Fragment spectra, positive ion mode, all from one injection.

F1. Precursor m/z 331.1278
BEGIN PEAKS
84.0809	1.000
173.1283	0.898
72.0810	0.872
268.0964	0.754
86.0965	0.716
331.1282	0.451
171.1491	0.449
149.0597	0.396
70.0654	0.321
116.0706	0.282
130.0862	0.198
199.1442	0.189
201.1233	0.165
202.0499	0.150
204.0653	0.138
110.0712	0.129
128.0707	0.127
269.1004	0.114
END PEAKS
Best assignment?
Tentative composition C17H19N2O5+. Another ion of the same compound would help confirm this. Retention time: 2.1 min.
Assigned peaks: 70.0654 = C4H8N+; 72.0810 = C4H10N+; 84.0809 = C5H10N+; 86.0965 = C5H12N+; 116.0706 = C5H10NO2+; 128.0707 = C6H10NO2+; 149.0597 = C9H9O2+; 202.0499 = C11H8NO3+; 204.0653 = C11H10NO3+; 268.0964 = C16H14NO3+ (CH5NO2 lost); 331.1282 = precursor

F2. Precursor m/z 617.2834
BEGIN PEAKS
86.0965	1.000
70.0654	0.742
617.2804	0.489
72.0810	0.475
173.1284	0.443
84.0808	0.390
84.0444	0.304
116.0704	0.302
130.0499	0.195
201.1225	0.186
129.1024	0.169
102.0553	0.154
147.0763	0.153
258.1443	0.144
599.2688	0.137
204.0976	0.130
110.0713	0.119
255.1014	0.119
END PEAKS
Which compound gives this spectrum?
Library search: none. No formula scored well. Low-mass fragments fit 130.0499 C5H8NO3+, 116.0704 C5H10NO2+, 102.0553 C4H8NO2+, 86.0965 C5H12N+, 84.0808 C5H10N+, 84.0444 C4H6NO+, 72.0810 C4H10N+, 70.0654 C4H8N+. Commonly read as 86.0965 (leucine or isoleucine immonium), 84.0808 (lysine or pipecolate immonium), 84.0444 (glutamate or glutamine fragment), though other structures fit. Retention time: 2.3 min.

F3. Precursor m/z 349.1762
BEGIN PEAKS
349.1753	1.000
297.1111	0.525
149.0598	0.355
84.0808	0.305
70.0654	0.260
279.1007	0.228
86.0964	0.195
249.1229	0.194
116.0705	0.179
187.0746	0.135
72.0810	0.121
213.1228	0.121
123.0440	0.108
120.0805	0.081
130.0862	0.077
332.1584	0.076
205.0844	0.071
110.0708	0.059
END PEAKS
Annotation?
Tentative composition C18H25N2O5+. A better scan would help confirm this. Retention time: 2.2 min.
Assigned peaks: 70.0654 = C4H8N+; 72.0810 = C4H10N+; 84.0808 = C5H10N+; 86.0964 = C5H12N+; 116.0705 = C5H10NO2+; 120.0805 = C8H10N+; 123.0440 = C7H7O2+; 149.0598 = C9H9O2+; 187.0746 = C12H11O2+; 205.0844 = C12H13O3+; 213.1228 = C10H17N2O3+; 249.1229 = C13H17N2O3+; 349.1753 = precursor

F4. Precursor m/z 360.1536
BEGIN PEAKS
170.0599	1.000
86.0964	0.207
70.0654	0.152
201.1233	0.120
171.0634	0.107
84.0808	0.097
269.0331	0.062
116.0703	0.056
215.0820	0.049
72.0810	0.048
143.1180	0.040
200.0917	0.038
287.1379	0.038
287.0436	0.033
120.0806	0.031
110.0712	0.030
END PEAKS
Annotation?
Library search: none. No formula scored well. Low-mass fragments fit 116.0703 C5H10NO2+, 86.0964 C5H12N+, 84.0808 C5H10N+, 70.0654 C4H8N+. Commonly read as 86.0964 (leucine or isoleucine immonium), 70.0654 (proline immonium), though other structures fit. Retention time: 2.4 min.

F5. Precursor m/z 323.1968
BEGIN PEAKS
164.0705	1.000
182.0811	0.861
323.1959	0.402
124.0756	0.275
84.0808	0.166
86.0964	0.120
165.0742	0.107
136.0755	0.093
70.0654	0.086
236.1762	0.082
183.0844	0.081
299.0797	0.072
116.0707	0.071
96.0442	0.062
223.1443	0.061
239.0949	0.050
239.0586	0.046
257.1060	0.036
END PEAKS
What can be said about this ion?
Tentative composition C17H27N2O4+. The call may need more than this one scan. Retention time: 2.3 min.
Assigned peaks: 70.0654 = C4H8N+; 84.0808 = C5H10N+; 86.0964 = C5H12N+; 96.0442 = C5H6NO+; 116.0707 = C5H10NO2+; 124.0756 = C7H10NO+; 136.0755 = C8H10NO+; 164.0705 = C9H10NO2+; 182.0811 = C9H12NO3+; 223.1443 = C12H19N2O2+; 323.1959 = precursor

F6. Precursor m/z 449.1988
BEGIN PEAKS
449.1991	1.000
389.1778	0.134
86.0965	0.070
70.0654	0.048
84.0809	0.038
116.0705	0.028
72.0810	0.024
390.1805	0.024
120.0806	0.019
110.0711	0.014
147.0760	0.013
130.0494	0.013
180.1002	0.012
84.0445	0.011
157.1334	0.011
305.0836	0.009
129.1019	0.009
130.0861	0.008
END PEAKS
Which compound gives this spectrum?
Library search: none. No formula scored well. Mass differences fit C2H4O2 to 389.1778. Low-mass fragments fit 147.0760 C5H11N2O3+, 130.0494 C5H8NO3+, 120.0806 C8H10N+, 116.0705 C5H10NO2+, 86.0965 C5H12N+, 84.0809 C5H10N+, 84.0445 C4H6NO+, 72.0810 C4H10N+, 70.0654 C4H8N+. Commonly read as 86.0965 (leucine or isoleucine immonium), 84.0809 (lysine or pipecolate immonium), 70.0654 (proline immonium), though other structures fit. Retention time: 2.4 min.

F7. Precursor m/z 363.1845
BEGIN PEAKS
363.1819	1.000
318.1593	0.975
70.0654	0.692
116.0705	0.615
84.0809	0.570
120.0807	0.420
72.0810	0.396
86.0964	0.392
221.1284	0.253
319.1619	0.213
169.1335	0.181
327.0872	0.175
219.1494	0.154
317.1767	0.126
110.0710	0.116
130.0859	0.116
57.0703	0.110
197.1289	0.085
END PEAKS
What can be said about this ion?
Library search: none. Tentative formulas, best first: C20H28ClN2O2+ (score 0.11, explains 88%). Low-mass fragments fit 120.0807 C8H10N+, 116.0705 C5H10NO2+, 86.0964 C5H12N+, 84.0809 C5H10N+, 72.0810 C4H10N+, 70.0654 C4H8N+, 57.0703 C4H9+. Commonly read as 120.0807 (phenylalanine immonium), 86.0964 (leucine or isoleucine immonium), 84.0809 (lysine or pipecolate immonium), though other structures fit. Retention time: 2.2 min.

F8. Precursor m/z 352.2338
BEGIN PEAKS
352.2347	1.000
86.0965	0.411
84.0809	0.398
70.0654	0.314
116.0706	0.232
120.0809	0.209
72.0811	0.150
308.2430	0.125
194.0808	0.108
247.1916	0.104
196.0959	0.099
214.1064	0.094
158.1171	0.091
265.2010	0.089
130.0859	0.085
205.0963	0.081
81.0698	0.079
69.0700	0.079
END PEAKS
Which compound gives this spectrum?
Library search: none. Tentative formulas, best first: C16H34NO7+ (score 0.16, explains 83%). Mass differences fit CO2 to 308.2430. Low-mass fragments fit 120.0809 C8H10N+, 116.0706 C5H10NO2+, 86.0965 C5H12N+, 84.0809 C5H10N+, 81.0698 C6H9+, 72.0811 C4H10N+, 70.0654 C4H8N+, 69.0700 C5H9+. Commonly read as 120.0809 (phenylalanine immonium), 86.0965 (leucine or isoleucine immonium), 84.0809 (lysine or pipecolate immonium), though other structures fit. Retention time: 2.6 min.

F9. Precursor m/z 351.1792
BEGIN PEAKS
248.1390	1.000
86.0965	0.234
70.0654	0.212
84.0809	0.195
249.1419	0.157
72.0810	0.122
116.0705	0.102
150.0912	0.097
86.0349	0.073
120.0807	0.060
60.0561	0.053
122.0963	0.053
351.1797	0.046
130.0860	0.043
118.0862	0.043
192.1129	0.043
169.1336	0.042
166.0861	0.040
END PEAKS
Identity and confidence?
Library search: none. No formula scored well. Low-mass fragments fit 122.0963 C8H12N+, 120.0807 C8H10N+, 116.0705 C5H10NO2+, 86.0965 C5H12N+, 84.0809 C5H10N+, 72.0810 C4H10N+, 70.0654 C4H8N+. Commonly read as 86.0965 (leucine or isoleucine immonium), 84.0809 (lysine or pipecolate immonium), 70.0654 (proline immonium), though other structures fit. Retention time: 2.4 min.

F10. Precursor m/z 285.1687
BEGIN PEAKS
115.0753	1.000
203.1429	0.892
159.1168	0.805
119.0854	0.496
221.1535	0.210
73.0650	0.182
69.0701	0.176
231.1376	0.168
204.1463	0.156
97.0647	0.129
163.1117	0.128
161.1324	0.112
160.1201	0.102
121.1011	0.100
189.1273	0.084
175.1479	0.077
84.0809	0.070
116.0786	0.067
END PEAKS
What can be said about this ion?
C15H25O5+; most likely C15H24O5 as [M+H]+. No structure assigned. Retention time: 2.5 min.
Assigned peaks: 69.0701 = C5H9+; 73.0650 = C4H9O+; 97.0647 = C6H9O+; 115.0753 = C6H11O2+; 119.0854 = C9H11+; 121.1011 = C9H13+; 159.1168 = C12H15+; 161.1324 = C12H17+; 163.1117 = C11H15O+; 175.1479 = C13H19+; 189.1273 = C13H17O+ (C2H8O4 lost); 203.1429 = C14H19O+ (CH6O4 lost); 221.1535 = C14H21O2+ (CH2O2 + H2O lost); 231.1376 = C15H19O2+ (3 H2O lost)

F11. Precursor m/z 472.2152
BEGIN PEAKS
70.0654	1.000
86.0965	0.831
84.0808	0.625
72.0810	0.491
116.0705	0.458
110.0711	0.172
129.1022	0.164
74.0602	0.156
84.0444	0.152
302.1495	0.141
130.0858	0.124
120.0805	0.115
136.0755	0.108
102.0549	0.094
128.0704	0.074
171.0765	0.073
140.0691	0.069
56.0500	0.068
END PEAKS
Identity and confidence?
C21H31N5NaO6+; most likely C21H31N5O6 as [M+Na]+. No structure assigned. Another ion of the same compound would help confirm this. Retention time: 2.2 min.
Assigned peaks: 56.0500 = C3H6N+; 70.0654 = C4H8N+; 72.0810 = C4H10N+; 74.0602 = C3H8NO+; 84.0444 = C4H6NO+; 84.0808 = C5H10N+; 86.0965 = C5H12N+; 102.0549 = C4H8NO2+; 110.0711 = C5H8N3+; 116.0705 = C5H10NO2+; 120.0805 = C8H10N+; 128.0704 = C6H10NO2+; 129.1022 = C6H13N2O+; 136.0755 = C8H10NO+; 171.0765 = C7H11N2O3+

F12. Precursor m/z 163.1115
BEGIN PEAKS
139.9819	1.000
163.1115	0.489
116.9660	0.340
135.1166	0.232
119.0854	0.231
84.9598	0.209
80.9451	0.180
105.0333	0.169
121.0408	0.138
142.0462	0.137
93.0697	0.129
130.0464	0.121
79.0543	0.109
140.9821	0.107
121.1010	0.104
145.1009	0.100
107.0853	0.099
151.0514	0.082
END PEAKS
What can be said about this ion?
Tentative composition C11H15O+. Some main peaks are unassigned, so the spectrum may be mixed. Retention time: 2.2 min.

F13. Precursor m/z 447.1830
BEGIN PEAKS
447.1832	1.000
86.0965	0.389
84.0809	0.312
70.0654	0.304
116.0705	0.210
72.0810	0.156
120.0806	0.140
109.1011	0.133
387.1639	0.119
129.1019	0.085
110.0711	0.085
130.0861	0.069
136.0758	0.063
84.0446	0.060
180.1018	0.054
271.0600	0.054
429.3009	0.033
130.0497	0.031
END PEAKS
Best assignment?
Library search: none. No formula scored well. Mass differences fit C2H4O2 to 387.1639. Low-mass fragments fit 130.0497 C5H8NO3+, 120.0806 C8H10N+, 116.0705 C5H10NO2+, 109.1011 C8H13+, 86.0965 C5H12N+, 84.0809 C5H10N+, 84.0446 C4H6NO+, 72.0810 C4H10N+, 70.0654 C4H8N+. Commonly read as 120.0806 (phenylalanine immonium), 86.0965 (leucine or isoleucine immonium), 84.0809 (lysine or pipecolate immonium), though other structures fit. Retention time: 2.5 min.

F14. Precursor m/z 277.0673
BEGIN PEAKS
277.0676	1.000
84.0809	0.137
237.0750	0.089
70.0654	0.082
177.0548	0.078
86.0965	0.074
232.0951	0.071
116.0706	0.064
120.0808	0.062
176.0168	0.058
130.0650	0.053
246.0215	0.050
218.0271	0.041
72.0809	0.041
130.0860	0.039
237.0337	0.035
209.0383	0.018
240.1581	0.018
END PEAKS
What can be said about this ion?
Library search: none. No formula scored well. Low-mass fragments fit 116.0706 C5H10NO2+, 72.0809 C4H10N+, 70.0654 C4H8N+. Commonly read as 70.0654 (proline immonium), though other structures fit. Retention time: 2.3 min.

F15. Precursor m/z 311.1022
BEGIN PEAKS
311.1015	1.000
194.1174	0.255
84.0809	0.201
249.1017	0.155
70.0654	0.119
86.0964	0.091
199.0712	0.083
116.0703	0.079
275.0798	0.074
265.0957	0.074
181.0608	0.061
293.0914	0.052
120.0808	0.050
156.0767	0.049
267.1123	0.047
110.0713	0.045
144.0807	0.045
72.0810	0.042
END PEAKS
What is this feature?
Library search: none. No formula scored well. Mass differences fit H2O to 293.0914, CO2 to 267.1123, CH2O2 to 265.0957. Low-mass fragments fit 144.0807 C10H10N+, 120.0808 C8H10N+, 116.0703 C5H10NO2+, 86.0964 C5H12N+, 84.0809 C5H10N+, 72.0810 C4H10N+, 70.0654 C4H8N+. Commonly read as 120.0808 (phenylalanine immonium), 86.0964 (leucine or isoleucine immonium), 84.0809 (lysine or pipecolate immonium), though other structures fit. Retention time: 2.3 min.

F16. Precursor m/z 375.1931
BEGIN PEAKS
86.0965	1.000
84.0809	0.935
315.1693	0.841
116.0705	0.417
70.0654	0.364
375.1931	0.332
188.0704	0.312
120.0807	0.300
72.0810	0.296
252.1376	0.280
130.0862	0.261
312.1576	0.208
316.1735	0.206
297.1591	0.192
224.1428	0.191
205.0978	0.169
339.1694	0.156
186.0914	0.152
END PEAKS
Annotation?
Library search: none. No formula scored well. Low-mass fragments fit 120.0807 C8H10N+, 116.0705 C5H10NO2+, 86.0965 C5H12N+, 84.0809 C5H10N+, 72.0810 C4H10N+, 70.0654 C4H8N+. Commonly read as 120.0807 (phenylalanine immonium), 86.0965 (leucine or isoleucine immonium), 84.0809 (lysine or pipecolate immonium), though other structures fit. Retention time: 2.2 min.

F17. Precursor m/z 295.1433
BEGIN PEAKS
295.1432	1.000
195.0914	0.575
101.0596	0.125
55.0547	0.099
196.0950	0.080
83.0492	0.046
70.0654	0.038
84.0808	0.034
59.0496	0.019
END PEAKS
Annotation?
[M+H]+ of C18H18N2O2; best candidate, uncertain: 5-(2-phenylbenzimidazol-1-yl)pentanoic acid, O=C(O)CCCCn1c(-c2ccccc2)nc2ccccc21. Retention time: 2.5 min.
Assigned peaks: 55.0547 = C4H7+; 70.0654 = C4H8N+; 83.0492 = C5H7O+; 84.0808 = C5H10N+; 101.0596 = C5H9O2+; 195.0914 = C13H11N2+; 295.1432 = precursor
Ranked candidates for C18H18N2O2 [M+H]+: 5-(2-phenylbenzimidazol-1-yl)pentanoic acid, O=C(O)CCCCn1c(-c2ccccc2)nc2ccccc21, p=0.62; 5-(acridin-9-ylamino)pentanoic acid, O=C(O)CCCCNc1c2ccccc2nc2ccccc12, p=0.03; something else, p=0.35

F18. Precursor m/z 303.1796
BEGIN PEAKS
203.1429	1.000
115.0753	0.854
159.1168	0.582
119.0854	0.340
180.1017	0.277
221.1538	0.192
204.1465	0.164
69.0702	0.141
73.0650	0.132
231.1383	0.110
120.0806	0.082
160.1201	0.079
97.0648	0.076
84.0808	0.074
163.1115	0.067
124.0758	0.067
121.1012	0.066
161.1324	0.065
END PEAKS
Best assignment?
C15H27O6+; most likely C15H26O6 as [M+H]+. No structure assigned. Retention time: 2.5 min.
Assigned peaks: 69.0702 = C5H9+; 73.0650 = C4H9O+; 97.0648 = C6H9O+; 115.0753 = C6H11O2+; 119.0854 = C9H11+; 121.1012 = C9H13+; 159.1168 = C12H15+; 161.1324 = C12H17+; 163.1115 = C11H15O+; 203.1429 = C14H19O+; 221.1538 = C14H21O2+ (CH6O4 lost); 231.1383 = C15H19O2+ (H8O4 lost)

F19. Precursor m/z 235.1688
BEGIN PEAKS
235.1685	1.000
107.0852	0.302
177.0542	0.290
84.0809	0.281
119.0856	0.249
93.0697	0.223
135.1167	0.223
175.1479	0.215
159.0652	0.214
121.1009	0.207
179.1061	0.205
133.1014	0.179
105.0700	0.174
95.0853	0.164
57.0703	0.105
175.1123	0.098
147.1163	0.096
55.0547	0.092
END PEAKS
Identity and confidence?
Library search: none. No formula scored well. Mass differences fit C4H8 to 179.1061, C2H4O2 to 175.1479. Low-mass fragments fit 147.1163 C11H15+, 135.1167 C10H15+, 133.1014 C10H13+, 121.1009 C9H13+, 119.0856 C9H11+, 107.0852 C8H11+, 105.0700 C8H9+, 95.0853 C7H11+, 93.0697 C7H9+, 84.0809 C5H10N+, 57.0703 C4H9+, 55.0547 C4H7+. Commonly read as 84.0809 (lysine or pipecolate immonium), though other structures fit. Retention time: 2.5 min.

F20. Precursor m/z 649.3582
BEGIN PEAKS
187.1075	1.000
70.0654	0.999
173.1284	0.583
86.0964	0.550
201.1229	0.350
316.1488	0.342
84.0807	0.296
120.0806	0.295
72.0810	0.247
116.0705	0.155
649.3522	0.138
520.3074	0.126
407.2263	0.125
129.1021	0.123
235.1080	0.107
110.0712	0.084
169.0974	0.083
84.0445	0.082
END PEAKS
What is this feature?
C31H49N6O9+; most likely C31H48N6O9 as [M+H]+. No structure assigned. Retention time: 2.6 min.
Assigned peaks: 70.0654 = C4H8N+; 72.0810 = C4H10N+; 84.0445 = C4H6NO+; 84.0807 = C5H10N+; 86.0964 = C5H12N+; 110.0712 = C5H8N3+; 116.0705 = C5H10NO2+; 120.0806 = C8H10N+; 129.1021 = C6H13N2O+; 169.0974 = C8H13N2O2+; 173.1284 = C8H17N2O2+; 187.1075 = C8H15N2O3+; 201.1229 = C9H17N2O3+; 235.1080 = C12H15N2O3+; 316.1488 = C13H22N3O6+; 649.3522 = precursor

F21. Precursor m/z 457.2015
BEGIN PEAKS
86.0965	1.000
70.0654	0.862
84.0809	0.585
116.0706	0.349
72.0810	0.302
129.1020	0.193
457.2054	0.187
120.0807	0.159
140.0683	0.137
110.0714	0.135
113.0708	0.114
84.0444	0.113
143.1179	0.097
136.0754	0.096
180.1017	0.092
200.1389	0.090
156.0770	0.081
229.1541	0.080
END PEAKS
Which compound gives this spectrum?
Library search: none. No formula scored well. Low-mass fragments fit 120.0807 C8H10N+, 116.0706 C5H10NO2+, 113.0708 C5H9N2O+, 86.0965 C5H12N+, 84.0809 C5H10N+, 84.0444 C4H6NO+, 72.0810 C4H10N+, 70.0654 C4H8N+. Commonly read as 120.0807 (phenylalanine immonium), 86.0965 (leucine or isoleucine immonium), 84.0809 (lysine or pipecolate immonium), though other structures fit. Retention time: 2.5 min.

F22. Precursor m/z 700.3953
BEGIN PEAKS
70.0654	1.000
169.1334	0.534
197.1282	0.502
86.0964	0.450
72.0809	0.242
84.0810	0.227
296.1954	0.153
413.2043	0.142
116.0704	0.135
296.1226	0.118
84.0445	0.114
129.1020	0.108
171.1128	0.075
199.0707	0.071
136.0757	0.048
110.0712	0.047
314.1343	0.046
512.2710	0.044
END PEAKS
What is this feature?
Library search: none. No formula scored well. Low-mass fragments fit 116.0704 C5H10NO2+, 86.0964 C5H12N+, 84.0810 C5H10N+, 84.0445 C4H6NO+, 72.0809 C4H10N+, 70.0654 C4H8N+. Commonly read as 86.0964 (leucine or isoleucine immonium), 84.0810 (lysine or pipecolate immonium), 70.0654 (proline immonium), though other structures fit. Retention time: 2.4 min.

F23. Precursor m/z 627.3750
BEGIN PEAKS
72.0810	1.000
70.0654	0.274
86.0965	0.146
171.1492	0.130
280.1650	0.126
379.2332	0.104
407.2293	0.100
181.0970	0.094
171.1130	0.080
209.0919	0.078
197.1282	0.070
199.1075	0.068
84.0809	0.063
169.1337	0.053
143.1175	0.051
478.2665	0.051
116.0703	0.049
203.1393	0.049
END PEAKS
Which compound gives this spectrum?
C29H51N6O9+; most likely C29H50N6O9 as [M+H]+. No structure assigned. Retention time: 2.5 min.
Assigned peaks: 70.0654 = C4H8N+; 72.0810 = C4H10N+; 84.0809 = C5H10N+; 86.0965 = C5H12N+; 116.0703 = C5H10NO2+; 143.1175 = C7H15N2O+; 169.1337 = C9H17N2O+; 171.1130 = C8H15N2O2+; 171.1492 = C9H19N2O+; 181.0970 = C9H13N2O2+; 197.1282 = C10H17N2O2+; 199.1075 = C9H15N2O3+; 203.1393 = C9H19N2O3+; 209.0919 = C10H13N2O3+; 280.1650 = C14H22N3O3+
Ranked candidates for C29H50N6O9 [M+H]+: CC(C)CC(NC(=O)C(C)NC(=O)C(NC(=O)C(NC(=O)C1CCCN1C(=O)C(N)CCC(=O)O)C(C)C)C(C)C)C(=O)O (in silico), p=0.12; something else, p=0.88

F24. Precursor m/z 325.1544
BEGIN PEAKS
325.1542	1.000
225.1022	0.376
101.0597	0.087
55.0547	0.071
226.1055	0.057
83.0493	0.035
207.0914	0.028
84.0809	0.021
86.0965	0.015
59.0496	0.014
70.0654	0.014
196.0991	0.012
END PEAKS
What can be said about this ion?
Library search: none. Tentative formulas, best first: C19H21N2O3+ (score 0.88, explains 87%). If right, neutral C19H20N2O3, [M+H]+. Under C19H21N2O3+: assigned ions: 225.1022 C14H13N2O+, 207.0914 C14H11N2+, 101.0597 C5H9O2+, 86.0965 C5H12N+, 84.0809 C5H10N+, 83.0493 C5H7O+, 55.0547 C4H7+. Retention time: 2.2 min.

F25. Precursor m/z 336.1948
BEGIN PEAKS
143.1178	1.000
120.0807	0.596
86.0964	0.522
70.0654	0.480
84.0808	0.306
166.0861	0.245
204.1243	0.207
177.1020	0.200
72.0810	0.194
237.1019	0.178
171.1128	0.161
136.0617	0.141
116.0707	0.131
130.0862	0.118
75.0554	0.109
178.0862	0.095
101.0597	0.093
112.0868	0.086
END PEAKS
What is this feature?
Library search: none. No formula scored well. Low-mass fragments fit 120.0807 C8H10N+, 116.0707 C5H10NO2+, 86.0964 C5H12N+, 84.0808 C5H10N+, 75.0554 C2H7N2O+, 72.0810 C4H10N+, 70.0654 C4H8N+. Commonly read as 120.0807 (phenylalanine immonium), 86.0964 (leucine or isoleucine immonium), 84.0808 (lysine or pipecolate immonium), though other structures fit. Retention time: 2.5 min.

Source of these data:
Organism or sample type: Mus musculus
Mass spectrometer: Q Exactive
Strain: C57BL/6N
Material: feces
Method: C18 UHPLC, Q Exactive, positive mode
Study: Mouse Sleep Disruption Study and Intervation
